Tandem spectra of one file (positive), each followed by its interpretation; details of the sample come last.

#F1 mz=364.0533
56.0499 [134] (C3H6N+), 58.0655 [68] (C3H8N+), 60.0811 [42] (C3H10N+), 71.0730 [111], 86.0964 [168] (C5H12N+),
90.9766 [99], 104.1070 [805] (C5H14NO+), 112.8959 [370], 221.0191 [233], 236.9921 [86] (C5H11KO6P+),
280.0924 [462] (C8H20NNaO6P+ (CHKO2 lost)), 296.0661 [999] (C8H20KNO6P+ (CHNaO2 lost)), 297.0696 [79]
Call: Tentative composition C9H21KNNaO8P+. This ion alone may not settle the call. Confidence 0.88. Retention 1.2 min.

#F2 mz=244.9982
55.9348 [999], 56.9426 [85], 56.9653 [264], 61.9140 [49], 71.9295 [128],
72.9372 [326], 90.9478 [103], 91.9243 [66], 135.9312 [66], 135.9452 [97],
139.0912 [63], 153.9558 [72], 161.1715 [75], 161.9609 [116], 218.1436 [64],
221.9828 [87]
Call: Reads as inorganic or metal-containing ion. Confidence 0.65. Retention 1.9 min.

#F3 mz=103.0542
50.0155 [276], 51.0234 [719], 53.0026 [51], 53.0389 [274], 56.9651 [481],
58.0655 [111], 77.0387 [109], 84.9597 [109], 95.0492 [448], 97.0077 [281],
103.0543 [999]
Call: Composition C8H7+; not identified further. Retention 3.1 min.

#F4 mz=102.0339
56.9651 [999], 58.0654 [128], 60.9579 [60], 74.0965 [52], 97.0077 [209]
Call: No formula scored well. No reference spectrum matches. Retention 4.5 min.

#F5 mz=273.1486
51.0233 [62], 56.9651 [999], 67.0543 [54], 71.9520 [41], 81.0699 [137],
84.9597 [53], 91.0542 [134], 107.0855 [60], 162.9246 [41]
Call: Tentative composition C17H21O3+. Much of the strong signal is not assigned to this ion. Retention 8.9 min.

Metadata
Organism or sample type: Homo sapiens
Mass spectrometer: Q Exactive
This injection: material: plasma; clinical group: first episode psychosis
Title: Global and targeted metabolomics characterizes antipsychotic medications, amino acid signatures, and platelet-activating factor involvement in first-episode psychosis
